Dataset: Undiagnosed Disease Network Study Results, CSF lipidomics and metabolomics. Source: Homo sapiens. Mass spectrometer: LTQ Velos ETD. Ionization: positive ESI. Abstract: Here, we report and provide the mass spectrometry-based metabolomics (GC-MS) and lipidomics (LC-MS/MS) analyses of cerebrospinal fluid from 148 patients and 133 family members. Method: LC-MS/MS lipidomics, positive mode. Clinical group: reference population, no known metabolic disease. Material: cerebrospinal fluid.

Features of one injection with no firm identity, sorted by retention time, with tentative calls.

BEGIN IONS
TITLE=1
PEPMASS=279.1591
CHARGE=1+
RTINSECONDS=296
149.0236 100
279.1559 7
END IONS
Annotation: [M+H]+ of C16H22O4; a weak lead is Dibutyl phthalate, CCCCOC(=O)c1ccccc1C(=O)OCCCC or something close to it. Likely class: Benzene and substituted derivatives.
Possible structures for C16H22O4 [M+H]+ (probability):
- Dibutyl phthalate, CCCCOC(=O)c1ccccc1C(=O)OCCCC, p=52%
- Diisobutyl phthalate, CC(C)COC(=O)c1ccccc1C(=O)OCC(C)C, p=7%
- MEHP, CCCCC(CC)COC(=O)c1ccccc1C(=O)O, p=5%
- other, p=36%

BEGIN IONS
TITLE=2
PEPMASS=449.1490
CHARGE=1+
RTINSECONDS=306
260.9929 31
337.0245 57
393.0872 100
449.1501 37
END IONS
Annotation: Precursor loses C4H8 to 393.0872. Candidate ion formulas, none certain: C19H31O8P2+ 0.50; C24H27NaO5P+ 0.14.

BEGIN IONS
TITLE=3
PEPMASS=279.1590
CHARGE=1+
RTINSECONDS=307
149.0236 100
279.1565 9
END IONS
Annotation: [M+H]+ of C16H22O4; a weak lead is Dibutyl phthalate, CCCCOC(=O)c1ccccc1C(=O)OCCCC or something close to it. Likely class: Benzene and substituted derivatives.
Possible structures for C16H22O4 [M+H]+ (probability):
- Dibutyl phthalate, CCCCOC(=O)c1ccccc1C(=O)OCCCC, p=52%
- Diisobutyl phthalate, CC(C)COC(=O)c1ccccc1C(=O)OCC(C)C, p=7%
- MEHP, CCCCC(CC)COC(=O)c1ccccc1C(=O)O, p=5%
- other, p=36%

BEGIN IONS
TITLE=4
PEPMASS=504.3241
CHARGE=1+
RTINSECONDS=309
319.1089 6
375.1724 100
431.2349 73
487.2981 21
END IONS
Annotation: Precursor loses NH3 to 487.2981. Ion formula probably C29H47NO4P+.
Possible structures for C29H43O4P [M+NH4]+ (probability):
- CC(C)(C)c1cc2c(c(C(C)(C)C)c1)OP(=O)(O)Oc1c(cc(C(C)(C)C)cc1C(C)(C)C)C2, p=47%
- other, p=53%

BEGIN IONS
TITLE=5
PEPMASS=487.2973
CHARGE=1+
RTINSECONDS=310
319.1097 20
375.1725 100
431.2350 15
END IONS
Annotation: Precursor loses C4H8 to 431.2350. Peaks explained: 431.2350 C25H36O4P+, 375.1725 C21H28O4P+, 319.1097 C17H20O4P+. Tentatively CC(C)(C)c1cc2c(c(C(C)(C)C)c1)OP(=O)(O)Oc1c(cc(C(C)(C)C)cc1C(C)(C)C)C2 (C29H43O4P, [M+H]+). Likely class: Organic phosphoric acids and derivatives.
Possible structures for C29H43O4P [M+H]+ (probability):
- CC(C)(C)c1cc2c(c(C(C)(C)C)c1)OP(=O)(O)Oc1c(cc(C(C)(C)C)cc1C(C)(C)C)C2, p=54%
- CC(C)(C)c1ccc2c(C(C)(C)C)c1Cc1c(C(C)(C)C)ccc(c1C(C)(C)C)OP(=O)(O)O2, p=4%
- COP1(=O)Oc2c(cc(C(C)(C)C)cc2C(C)(C)C)-c2cc(C(C)(C)C)cc(C(C)(C)C)c2O1, p=4%
- CC(C)(C)c1cc2c(c(C(C)(C)C)c1)Cc1c(cc(C(C)(C)C)cc1C(C)(C)C)OP(=O)(O)O2, p=4%
- other, p=34%

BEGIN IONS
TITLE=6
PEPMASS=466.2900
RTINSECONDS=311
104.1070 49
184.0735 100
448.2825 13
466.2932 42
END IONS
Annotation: Low-mass fragments fit 104.1070 C5H14NO+. Possible markers: 104.1070 (choline). Candidate ion formulas, none certain: C24H40N3O6+ 0.26.

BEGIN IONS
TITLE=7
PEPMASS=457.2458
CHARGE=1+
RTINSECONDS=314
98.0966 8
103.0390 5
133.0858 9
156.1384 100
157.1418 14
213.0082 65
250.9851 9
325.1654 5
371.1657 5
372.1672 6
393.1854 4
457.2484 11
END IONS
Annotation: Low-mass fragments fit 156.1384 C9H18NO+, 133.0858 C6H13O3+, 103.0390 C4H7O3+, 98.0966 C6H12N+.

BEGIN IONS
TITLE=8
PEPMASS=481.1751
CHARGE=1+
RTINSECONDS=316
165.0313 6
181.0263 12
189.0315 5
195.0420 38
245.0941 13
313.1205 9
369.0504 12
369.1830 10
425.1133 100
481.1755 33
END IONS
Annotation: Precursor loses C4H8 to 425.1133. Candidate ion formulas, none certain: C20H35O9P2+ 0.49; C25H31NaO6P+ 0.22.

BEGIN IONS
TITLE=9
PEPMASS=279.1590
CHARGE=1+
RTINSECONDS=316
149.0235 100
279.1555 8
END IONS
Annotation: [M+H]+ of C16H22O4; a weak lead is Dibutyl phthalate, CCCCOC(=O)c1ccccc1C(=O)OCCCC or something close to it. Likely class: Benzene and substituted derivatives.
Possible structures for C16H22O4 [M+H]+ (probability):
- Dibutyl phthalate, CCCCOC(=O)c1ccccc1C(=O)OCCCC, p=52%
- Diisobutyl phthalate, CC(C)COC(=O)c1ccccc1C(=O)OCC(C)C, p=7%
- MEHP, CCCCC(CC)COC(=O)c1ccccc1C(=O)O, p=5%
- other, p=36%

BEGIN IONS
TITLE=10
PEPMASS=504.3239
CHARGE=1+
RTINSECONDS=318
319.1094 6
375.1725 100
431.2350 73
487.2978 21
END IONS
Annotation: Precursor loses NH3 to 487.2978. Ion formula probably C29H47NO4P+.
Possible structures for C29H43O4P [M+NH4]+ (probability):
- CC(C)(C)c1cc2c(c(C(C)(C)C)c1)OP(=O)(O)Oc1c(cc(C(C)(C)C)cc1C(C)(C)C)C2, p=47%
- other, p=53%

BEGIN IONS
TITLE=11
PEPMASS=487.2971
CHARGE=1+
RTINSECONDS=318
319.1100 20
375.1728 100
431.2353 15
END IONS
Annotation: Precursor loses C4H8 to 431.2353. Fragments: 375.1728 C21H28O4P+, 319.1100 C17H20O4P+. Tentatively CC(C)(C)c1cc2c(c(C(C)(C)C)c1)OP(=O)(O)Oc1c(cc(C(C)(C)C)cc1C(C)(C)C)C2 (C29H43O4P, [M+H]+). Likely class: Organic phosphoric acids and derivatives.
Possible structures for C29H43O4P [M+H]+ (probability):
- CC(C)(C)c1cc2c(c(C(C)(C)C)c1)OP(=O)(O)Oc1c(cc(C(C)(C)C)cc1C(C)(C)C)C2, p=54%
- CC(C)(C)c1ccc2c(C(C)(C)C)c1Cc1c(C(C)(C)C)ccc(c1C(C)(C)C)OP(=O)(O)O2, p=4%
- COP1(=O)Oc2c(cc(C(C)(C)C)cc2C(C)(C)C)-c2cc(C(C)(C)C)cc(C(C)(C)C)c2O1, p=4%
- CC(C)(C)c1cc2c(c(C(C)(C)C)c1)Cc1c(cc(C(C)(C)C)cc1C(C)(C)C)OP(=O)(O)O2, p=4%
- other, p=34%

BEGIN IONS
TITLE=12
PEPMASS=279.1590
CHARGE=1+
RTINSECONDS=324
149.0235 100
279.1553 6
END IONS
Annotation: [M+H]+ of C16H22O4; a weak lead is Dibutyl phthalate, CCCCOC(=O)c1ccccc1C(=O)OCCCC or something close to it. Likely class: Benzene and substituted derivatives.
Possible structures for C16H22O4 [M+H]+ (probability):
- Dibutyl phthalate, CCCCOC(=O)c1ccccc1C(=O)OCCCC, p=52%
- Diisobutyl phthalate, CC(C)COC(=O)c1ccccc1C(=O)OCC(C)C, p=7%
- MEHP, CCCCC(CC)COC(=O)c1ccccc1C(=O)O, p=5%
- other, p=36%

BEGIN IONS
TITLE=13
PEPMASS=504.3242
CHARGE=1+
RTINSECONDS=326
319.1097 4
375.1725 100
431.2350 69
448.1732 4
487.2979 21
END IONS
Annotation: Precursor loses NH3 to 487.2979. Fragments: 431.2350 C25H36O4P+, 375.1725 C21H28O4P+. Ion formula probably C29H47NO4P+.
Possible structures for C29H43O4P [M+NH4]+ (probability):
- CC(C)(C)c1cc2c(c(C(C)(C)C)c1)OP(=O)(O)Oc1c(cc(C(C)(C)C)cc1C(C)(C)C)C2, p=47%
- other, p=53%

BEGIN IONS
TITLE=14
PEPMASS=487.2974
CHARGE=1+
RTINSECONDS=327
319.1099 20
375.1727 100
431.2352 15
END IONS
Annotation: Precursor loses C4H8 to 431.2352. Peaks explained: 431.2352 C25H36O4P+, 375.1727 C21H28O4P+, 319.1099 C17H20O4P+. Tentatively CC(C)(C)c1cc2c(c(C(C)(C)C)c1)OP(=O)(O)Oc1c(cc(C(C)(C)C)cc1C(C)(C)C)C2 (C29H43O4P, [M+H]+). Likely class: Organic phosphoric acids and derivatives.
Possible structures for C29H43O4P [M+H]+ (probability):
- CC(C)(C)c1cc2c(c(C(C)(C)C)c1)OP(=O)(O)Oc1c(cc(C(C)(C)C)cc1C(C)(C)C)C2, p=54%
- CC(C)(C)c1ccc2c(C(C)(C)C)c1Cc1c(C(C)(C)C)ccc(c1C(C)(C)C)OP(=O)(O)O2, p=4%
- COP1(=O)Oc2c(cc(C(C)(C)C)cc2C(C)(C)C)-c2cc(C(C)(C)C)cc(C(C)(C)C)c2O1, p=4%
- CC(C)(C)c1cc2c(c(C(C)(C)C)c1)Cc1c(cc(C(C)(C)C)cc1C(C)(C)C)OP(=O)(O)O2, p=4%
- other, p=34%

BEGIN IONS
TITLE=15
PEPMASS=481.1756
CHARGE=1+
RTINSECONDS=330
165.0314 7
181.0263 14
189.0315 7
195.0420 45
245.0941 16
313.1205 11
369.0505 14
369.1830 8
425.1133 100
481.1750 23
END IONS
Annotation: Precursor loses C4H8 to 425.1133. Candidate ion formulas, none certain: C20H35O9P2+ 0.41; C25H31NaO6P+ 0.14.

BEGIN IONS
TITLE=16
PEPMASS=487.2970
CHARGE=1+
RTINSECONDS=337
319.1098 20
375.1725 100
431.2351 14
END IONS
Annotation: Precursor loses C4H8 to 431.2351. Tentatively CC(C)(C)c1cc2c(c(C(C)(C)C)c1)OP(=O)(O)Oc1c(cc(C(C)(C)C)cc1C(C)(C)C)C2 (C29H43O4P, [M+H]+). Likely class: Organic phosphoric acids and derivatives.
Possible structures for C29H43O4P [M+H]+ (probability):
- CC(C)(C)c1cc2c(c(C(C)(C)C)c1)OP(=O)(O)Oc1c(cc(C(C)(C)C)cc1C(C)(C)C)C2, p=54%
- CC(C)(C)c1ccc2c(C(C)(C)C)c1Cc1c(C(C)(C)C)ccc(c1C(C)(C)C)OP(=O)(O)O2, p=4%
- COP1(=O)Oc2c(cc(C(C)(C)C)cc2C(C)(C)C)-c2cc(C(C)(C)C)cc(C(C)(C)C)c2O1, p=4%
- CC(C)(C)c1cc2c(c(C(C)(C)C)c1)Cc1c(cc(C(C)(C)C)cc1C(C)(C)C)OP(=O)(O)O2, p=4%
- other, p=34%

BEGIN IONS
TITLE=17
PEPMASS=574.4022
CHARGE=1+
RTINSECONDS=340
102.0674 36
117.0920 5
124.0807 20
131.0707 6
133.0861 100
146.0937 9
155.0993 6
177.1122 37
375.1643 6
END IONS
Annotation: Low-mass fragments fit 133.0861 C6H13O3+, 131.0707 C6H11O3+. Possible markers: 133.0861 (polyethylene glycol unit).

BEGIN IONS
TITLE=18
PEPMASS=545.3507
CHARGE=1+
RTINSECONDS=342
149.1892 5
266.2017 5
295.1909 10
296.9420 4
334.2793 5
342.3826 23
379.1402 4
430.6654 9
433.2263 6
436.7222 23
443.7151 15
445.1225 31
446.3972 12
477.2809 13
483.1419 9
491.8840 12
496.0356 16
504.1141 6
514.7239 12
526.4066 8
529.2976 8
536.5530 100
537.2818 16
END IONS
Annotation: Ion formula probably C31H50N2O4P+. This ion alone may not settle the call. Some main peaks are unassigned, so the spectrum may be mixed.

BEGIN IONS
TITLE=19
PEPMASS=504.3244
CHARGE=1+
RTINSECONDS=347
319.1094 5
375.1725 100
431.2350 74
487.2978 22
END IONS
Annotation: Precursor loses NH3 to 487.2978. Main product ions: 487.2978 C29H44O4P+, 431.2350 C25H36O4P+, 375.1725 C21H28O4P+, 319.1094 C17H20O4P+. Ion formula probably C29H47NO4P+.
Possible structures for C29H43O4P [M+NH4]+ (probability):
- CC(C)(C)c1cc2c(c(C(C)(C)C)c1)OP(=O)(O)Oc1c(cc(C(C)(C)C)cc1C(C)(C)C)C2, p=47%
- other, p=53%
